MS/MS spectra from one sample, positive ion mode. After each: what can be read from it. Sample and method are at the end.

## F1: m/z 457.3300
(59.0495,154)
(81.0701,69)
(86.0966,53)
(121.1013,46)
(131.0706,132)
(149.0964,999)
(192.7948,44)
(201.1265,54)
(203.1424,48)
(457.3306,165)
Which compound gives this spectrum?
Fragments with one fitting formula: 149.0964 C10H13O+, 131.0706 C6H11O3+, 86.0966 C5H12N+, 81.0701 C6H9+, 59.0495 C3H7O+. No confident formula. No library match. It comes off at 4.4 min.

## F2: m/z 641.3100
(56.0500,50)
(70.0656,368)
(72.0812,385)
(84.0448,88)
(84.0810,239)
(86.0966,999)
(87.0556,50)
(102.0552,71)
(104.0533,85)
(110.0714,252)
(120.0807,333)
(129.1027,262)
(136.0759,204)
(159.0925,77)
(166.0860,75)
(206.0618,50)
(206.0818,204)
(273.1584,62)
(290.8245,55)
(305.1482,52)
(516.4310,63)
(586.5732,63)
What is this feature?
Fragments with one fitting formula: 136.0759 C8H10NO+, 129.1027 C6H13N2O+, 120.0807 C8H10N+, 110.0714 C5H8N3+, 102.0552 C4H8NO2+, 86.0966 C5H12N+, 84.0810 C5H10N+, 84.0448 C4H6NO+, 72.0812 C4H10N+, 70.0656 C4H8N+, 56.0500 C3H6N+. No confident formula. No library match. It comes off at 4.3 min.

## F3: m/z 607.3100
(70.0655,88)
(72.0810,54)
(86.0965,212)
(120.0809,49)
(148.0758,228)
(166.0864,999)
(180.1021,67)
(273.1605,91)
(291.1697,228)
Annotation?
Best ion formula, uncertain: C33H43N4O7+. Likely class: Tetrapyrroles and derivatives. A better scan would help confirm this. Estimated probability 0.83. It comes off at 4.4 min.
Assigned peaks: 70.0655 = C4H8N+; 72.0810 = C4H10N+; 86.0965 = C5H12N+; 120.0809 = C8H10N+; 148.0758 = C9H10NO+; 166.0864 = C9H12NO2+; 180.1021 = C10H14NO2+; 273.1605 = C16H21N2O2+; 291.1697 = C16H23N2O3+

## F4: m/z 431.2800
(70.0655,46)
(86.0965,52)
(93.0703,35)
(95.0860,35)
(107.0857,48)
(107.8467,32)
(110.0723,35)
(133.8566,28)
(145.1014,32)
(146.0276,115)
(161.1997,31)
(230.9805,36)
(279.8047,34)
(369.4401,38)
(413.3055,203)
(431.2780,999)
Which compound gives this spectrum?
Fragments with one fitting formula: 145.1014 C11H13+, 107.0857 C8H11+, 95.0860 C7H11+, 93.0703 C7H9+, 86.0965 C5H12N+, 70.0655 C4H8N+. No confident formula. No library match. It comes off at 4.4 min.

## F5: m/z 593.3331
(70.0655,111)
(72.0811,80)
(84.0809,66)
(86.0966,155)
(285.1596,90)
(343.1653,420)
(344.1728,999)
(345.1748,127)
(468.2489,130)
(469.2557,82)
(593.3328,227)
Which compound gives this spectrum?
Likely formula C33H44N4O6 ([M+H]+, ion C33H45N4O6+). Likely class: Tetrapyrroles and derivatives. Estimated probability 0.73. It comes off at 4.3 min.
Assigned peaks: 70.0655 = C4H8N+; 72.0811 = C4H10N+; 84.0809 = C5H10N+; 86.0966 = C5H12N+; 285.1596 = C17H21N2O2+; 343.1653 = C19H23N2O4+; 344.1728 = C19H24N2O4+•; 468.2489 = C26H34N3O5+ loss of C7H11NO; 593.3328 = C33H45N4O6+ precursor
Possible structures for C33H44N4O6 [M+H]+ (probability): 0.16 CCC1=C(C)C(Cc2[nH]c(C=C3N=C(CC4NC(=O)C(C)C4CC)C(C)=C3CCC(=O)O)c(CCC(=O)O)c2C)NC1=O (in silico); 0.84 none of these

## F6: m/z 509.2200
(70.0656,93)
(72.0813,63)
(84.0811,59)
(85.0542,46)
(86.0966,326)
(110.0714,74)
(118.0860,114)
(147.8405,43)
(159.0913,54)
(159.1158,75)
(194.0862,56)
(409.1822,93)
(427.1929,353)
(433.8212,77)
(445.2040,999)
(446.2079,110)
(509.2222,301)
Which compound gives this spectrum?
Losses from the precursor: CH2O2 + H2O to 445.2040. Fragments with one fitting formula: 159.0913 C10H11N2+, 118.0860 C5H12NO2+, 110.0714 C5H8N3+, 86.0966 C5H12N+, 84.0811 C5H10N+, 72.0813 C4H10N+, 70.0656 C4H8N+. No confident formula. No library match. It comes off at 4.6 min.

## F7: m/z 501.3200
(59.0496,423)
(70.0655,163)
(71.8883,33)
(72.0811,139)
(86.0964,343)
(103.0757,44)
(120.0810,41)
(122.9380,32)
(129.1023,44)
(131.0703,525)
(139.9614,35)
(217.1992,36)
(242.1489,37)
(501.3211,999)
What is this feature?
Fragments with one fitting formula: 120.0810 C8H10N+, 103.0757 C5H11O2+, 86.0964 C5H12N+, 72.0811 C4H10N+, 70.0655 C4H8N+, 59.0496 C3H7O+. No confident formula. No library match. It comes off at 4.3 min.

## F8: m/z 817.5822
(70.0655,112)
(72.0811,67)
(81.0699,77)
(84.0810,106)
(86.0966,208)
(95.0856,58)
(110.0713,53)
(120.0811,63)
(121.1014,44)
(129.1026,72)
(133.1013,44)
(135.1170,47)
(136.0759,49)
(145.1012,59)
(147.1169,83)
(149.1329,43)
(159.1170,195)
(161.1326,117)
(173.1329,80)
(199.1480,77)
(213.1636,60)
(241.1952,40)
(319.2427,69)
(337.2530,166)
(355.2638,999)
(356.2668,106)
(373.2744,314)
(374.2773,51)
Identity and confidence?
Fragments with one fitting formula: 173.1329 C13H17+, 161.1326 C12H17+, 159.1170 C12H15+, 147.1169 C11H15+, 145.1012 C11H13+, 129.1026 C6H13N2O+, 120.0811 C8H10N+, 110.0713 C5H8N3+, 95.0856 C7H11+, 86.0966 C5H12N+, 84.0810 C5H10N+, 81.0699 C6H9+, 72.0811 C4H10N+, 70.0655 C4H8N+. No confident formula. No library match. It comes off at 4.5 min.

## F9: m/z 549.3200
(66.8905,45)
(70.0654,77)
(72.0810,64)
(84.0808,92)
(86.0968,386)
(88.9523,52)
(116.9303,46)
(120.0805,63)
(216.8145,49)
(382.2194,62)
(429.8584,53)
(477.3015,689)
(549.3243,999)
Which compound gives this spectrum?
Fragments with one fitting formula: 120.0805 C8H10N+, 86.0968 C5H12N+, 84.0808 C5H10N+, 72.0810 C4H10N+, 70.0654 C4H8N+. Formula candidates: C26H49N2O8S+, score 0.26. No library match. It comes off at 4.4 min.

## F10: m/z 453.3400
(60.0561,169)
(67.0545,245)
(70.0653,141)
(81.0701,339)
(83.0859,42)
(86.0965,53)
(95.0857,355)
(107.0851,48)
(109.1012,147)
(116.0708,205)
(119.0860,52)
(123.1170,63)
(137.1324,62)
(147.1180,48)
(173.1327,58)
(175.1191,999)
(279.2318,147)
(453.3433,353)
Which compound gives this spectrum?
Fragments with one fitting formula: 173.1327 C13H17+, 137.1324 C10H17+, 123.1170 C9H15+, 119.0860 C9H11+, 116.0708 C5H10NO2+, 109.1012 C8H13+, 95.0857 C7H11+, 86.0965 C5H12N+, 81.0701 C6H9+, 70.0653 C4H8N+, 67.0545 C5H7+. No confident formula. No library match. It comes off at 4.4 min.

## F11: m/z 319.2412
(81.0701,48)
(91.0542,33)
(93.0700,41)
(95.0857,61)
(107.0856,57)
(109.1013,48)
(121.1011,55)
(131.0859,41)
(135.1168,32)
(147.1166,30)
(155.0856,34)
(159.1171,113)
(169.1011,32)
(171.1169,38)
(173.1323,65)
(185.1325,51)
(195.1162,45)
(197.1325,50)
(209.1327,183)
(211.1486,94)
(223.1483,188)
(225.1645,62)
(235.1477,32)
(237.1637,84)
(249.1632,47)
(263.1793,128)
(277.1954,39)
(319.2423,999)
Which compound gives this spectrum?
Best ion formula, uncertain: C24H31+. A better scan would help confirm this. Estimated probability 0.74. It comes off at 4.4 min.
Assigned peaks: 81.0701 = C6H9+; 91.0542 = C7H7+; 93.0700 = C7H9+; 95.0857 = C7H11+; 107.0856 = C8H11+; 109.1013 = C8H13+; 121.1011 = C9H13+ loss of C15H18; 131.0859 = C10H11+ loss of C14H20; 135.1168 = C10H15+ loss of C14H16; 147.1166 = C11H15+ loss of C13H16; 155.0856 = C12H11+ loss of C12H20; 159.1171 = C12H15+ loss of C12H16; 169.1011 = C13H13+ loss of C11H18; 171.1169 = C13H15+ loss of C11H16; 173.1323 = C13H17+ loss of C11H14; 185.1325 = C14H17+ loss of C10H14; 195.1162 = C15H15+ loss of C9H16; 197.1325 = C15H17+ loss of C9H14; 209.1327 = C16H17+ loss of C8H14; 211.1486 = C16H19+ loss of C8H12; 223.1483 = C17H19+ loss of C7H12; 225.1645 = C17H21+ loss of C7H10; 235.1477 = C18H19+ loss of C6H12; 237.1637 = C18H21+ loss of C6H10; 249.1632 = C19H21+ loss of C5H10; 263.1793 = C20H23+ loss of C4H8; 277.1954 = C21H25+ loss of C3H6; 319.2423 = C24H31+ precursor

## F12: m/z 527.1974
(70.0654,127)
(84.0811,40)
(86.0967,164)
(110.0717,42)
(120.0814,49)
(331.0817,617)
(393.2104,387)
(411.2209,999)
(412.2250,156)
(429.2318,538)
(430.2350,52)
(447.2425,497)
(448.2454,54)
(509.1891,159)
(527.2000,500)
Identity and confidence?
Losses from the precursor: H2O to 509.1891, SO3 to 447.2425. Fragments with one fitting formula: 86.0967 C5H12N+, 70.0654 C4H8N+. No confident formula. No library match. It comes off at 4.3 min.

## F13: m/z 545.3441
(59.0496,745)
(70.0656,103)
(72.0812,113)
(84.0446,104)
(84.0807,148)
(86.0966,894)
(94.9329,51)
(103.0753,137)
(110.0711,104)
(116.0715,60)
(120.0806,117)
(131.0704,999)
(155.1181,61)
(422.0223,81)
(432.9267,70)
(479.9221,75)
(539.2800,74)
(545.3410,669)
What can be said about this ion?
Fragments with one fitting formula: 155.1181 C8H15N2O+, 131.0704 C6H11O3+, 120.0806 C8H10N+, 116.0715 C5H10NO2+, 110.0711 C5H8N3+, 86.0966 C5H12N+, 84.0807 C5H10N+, 84.0446 C4H6NO+, 72.0812 C4H10N+, 70.0656 C4H8N+, 59.0496 C3H7O+. Formula candidates: C27H49N2O9+, score 0.37. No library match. It comes off at 4.3 min.

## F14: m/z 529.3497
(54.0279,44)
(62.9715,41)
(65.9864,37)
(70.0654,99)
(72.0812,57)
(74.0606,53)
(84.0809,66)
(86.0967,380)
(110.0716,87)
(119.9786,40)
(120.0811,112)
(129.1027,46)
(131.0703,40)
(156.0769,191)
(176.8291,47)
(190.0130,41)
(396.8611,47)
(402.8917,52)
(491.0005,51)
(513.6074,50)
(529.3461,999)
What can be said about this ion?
Fragments with one fitting formula: 156.0769 C6H10N3O2+, 129.1027 C6H13N2O+, 120.0811 C8H10N+, 86.0967 C5H12N+, 84.0809 C5H10N+, 74.0606 C3H8NO+, 72.0812 C4H10N+, 70.0654 C4H8N+. No confident formula. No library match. It comes off at 4.4 min.

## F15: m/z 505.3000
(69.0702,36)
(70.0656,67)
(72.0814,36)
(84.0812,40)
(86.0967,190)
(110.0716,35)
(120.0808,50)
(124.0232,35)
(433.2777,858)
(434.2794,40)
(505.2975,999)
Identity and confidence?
Fragments with one fitting formula: 120.0808 C8H10N+, 86.0967 C5H12N+, 70.0656 C4H8N+. No confident formula. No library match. It comes off at 4.3 min.

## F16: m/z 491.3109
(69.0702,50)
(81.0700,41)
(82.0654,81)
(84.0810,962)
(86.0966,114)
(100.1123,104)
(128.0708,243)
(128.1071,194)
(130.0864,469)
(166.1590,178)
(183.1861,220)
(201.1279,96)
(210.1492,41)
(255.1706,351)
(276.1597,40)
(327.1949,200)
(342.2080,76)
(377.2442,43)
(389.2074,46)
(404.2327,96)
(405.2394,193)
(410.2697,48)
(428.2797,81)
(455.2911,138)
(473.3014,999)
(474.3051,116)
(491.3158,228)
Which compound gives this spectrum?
Best ion formula, uncertain: C27H43N2O6+. Estimated probability 0.77. It comes off at 4.6 min.
Assigned peaks: 69.0702 = C5H9+; 81.0700 = C6H9+; 82.0654 = C5H8N+; 84.0810 = C5H10N+; 86.0966 = C5H12N+; 100.1123 = C6H14N+; 128.0708 = C6H10NO2+; 128.1071 = C7H14NO+; 130.0864 = C6H12NO2+; 166.1590 = C11H20N+; 183.1861 = C11H23N2+; 201.1279 = C14H17O+; 210.1492 = C12H20NO2+; 255.1706 = C13H23N2O3+; 276.1597 = C16H22NO3+; 327.1949 = C21H27O3+ loss of C6H16N2O3; 342.2080 = C21H28NO3+ loss of C6H15NO3; 377.2442 = C21H33N2O4+ loss of C6H10O2; 389.2074 = C21H29N2O5+ loss of C6H14O; 405.2394 = C22H33N2O5+ loss of C5H10O; 410.2697 = C26H36NO3+ loss of CH7NO3; 428.2797 = C26H38NO4+ loss of CH5NO2; 455.2911 = C27H39N2O4+ loss of 2 H2O; 473.3014 = C27H41N2O5+ loss of H2O; 491.3158 = C27H43N2O6+ precursor

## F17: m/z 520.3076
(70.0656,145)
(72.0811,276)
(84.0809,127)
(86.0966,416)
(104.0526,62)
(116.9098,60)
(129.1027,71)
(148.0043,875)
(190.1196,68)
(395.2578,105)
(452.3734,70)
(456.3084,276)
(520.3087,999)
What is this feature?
Likely formula C27H47NO5S ([M+Na]+, ion C27H47NNaO5S+). Estimated probability 0.78. It comes off at 4.3 min.
Assigned peaks: 70.0656 = C4H8N+; 72.0811 = C4H10N+; 84.0809 = C5H10N+; 86.0966 = C5H12N+; 104.0526 = C4H10NS+; 148.0043 = C2H7NNaO3S+; 190.1196 = C10H17NNaO+; 456.3084 = C26H43NNaO4+ loss of CH4OS; 520.3087 = C27H47NNaO5S+ precursor
Possible structures for C27H47NO5S [M+Na]+ (probability): 0.08 CC1CCC2(C)C(C1)CC(O)C1C2CCC2(C)C(C(C)CCC(=O)NCCS(=O)(=O)O)CCC12; 0.07 CC(CCC(=O)NCCS(=O)(=O)O)C1CCC2C1(C)CCC1C3(C)CCCCC3CC(O)C12C; 0.07 COC1CCC2(C)C(CCC3C2CCC2(C)C(C(C)CCC(=O)NCCS(=O)(=O)O)CCC32)C1 (in silico); 0.04 CC(CCCC(=O)NCCS(=O)(=O)O)C1CCC2C3CCC4CC(O)CCC4(C)C3CCC12C (in silico); 0.04 CC(CC(C)C1CCC2C3CCC4CC(O)CCC4(C)C3CCC12C)C(=O)NCCS(=O)(=O)O; 0.70 none of these

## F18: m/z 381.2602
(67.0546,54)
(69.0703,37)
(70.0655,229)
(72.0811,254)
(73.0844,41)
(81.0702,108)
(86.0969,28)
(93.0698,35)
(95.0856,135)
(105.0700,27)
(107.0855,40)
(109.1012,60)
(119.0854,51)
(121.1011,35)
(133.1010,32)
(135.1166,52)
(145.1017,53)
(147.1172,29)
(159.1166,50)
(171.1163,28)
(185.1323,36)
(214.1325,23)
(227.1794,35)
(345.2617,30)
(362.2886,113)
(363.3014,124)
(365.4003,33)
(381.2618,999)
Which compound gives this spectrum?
Fragments with one fitting formula: 171.1163 C13H15+, 159.1166 C12H15+, 147.1172 C11H15+, 145.1017 C11H13+, 135.1166 C10H15+, 133.1010 C10H13+, 121.1011 C9H13+, 119.0854 C9H11+, 109.1012 C8H13+, 107.0855 C8H11+, 105.0700 C8H9+, 95.0856 C7H11+, 93.0698 C7H9+, 86.0969 C5H12N+, 81.0702 C6H9+, 72.0811 C4H10N+, 70.0655 C4H8N+, 69.0703 C5H9+, 67.0546 C5H7+. No confident formula. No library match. It comes off at 4.4 min.

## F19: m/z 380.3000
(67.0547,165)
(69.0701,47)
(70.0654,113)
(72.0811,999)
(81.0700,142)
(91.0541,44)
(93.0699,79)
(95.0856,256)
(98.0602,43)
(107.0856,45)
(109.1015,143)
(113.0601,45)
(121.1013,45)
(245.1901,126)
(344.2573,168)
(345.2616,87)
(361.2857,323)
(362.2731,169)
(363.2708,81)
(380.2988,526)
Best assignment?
Best ion formula, uncertain: C22H39N2O3+. The selected precursor is its M+1 isotope peak. Estimated probability 0.61. It comes off at 4.4 min.

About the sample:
Sample origin: Mus musculus
Instrument: Q Exactive
Study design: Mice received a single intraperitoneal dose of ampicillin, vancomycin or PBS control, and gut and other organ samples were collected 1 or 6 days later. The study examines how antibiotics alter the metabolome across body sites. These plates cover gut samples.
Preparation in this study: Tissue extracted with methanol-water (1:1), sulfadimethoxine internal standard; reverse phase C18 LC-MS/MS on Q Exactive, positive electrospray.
Extract: methanol-water (1:1)
Method: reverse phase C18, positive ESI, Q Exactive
Title: ABX 3D Mouse Plates 1-16
Keywords: 3DMouse
